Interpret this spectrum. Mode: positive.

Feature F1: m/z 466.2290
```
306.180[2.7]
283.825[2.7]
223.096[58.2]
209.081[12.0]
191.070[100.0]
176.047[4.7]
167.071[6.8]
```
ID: Ion formula probably C20H36NO11+. This ion alone may not settle the call. Eluted at 3.6 min.
Peaks: m/z 167.071 C9H11O3+ | m/z 191.070 C11H11O3+ | m/z 209.081 C11H13O4+ | m/z 223.096 C12H15O4+

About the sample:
Species: Notocactus
Acquired on: Orbitrap Fusion
Material: leaf
Setting: botanical garden, adult live plants
Data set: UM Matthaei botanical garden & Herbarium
Keywords: Plant peptides
MassIVE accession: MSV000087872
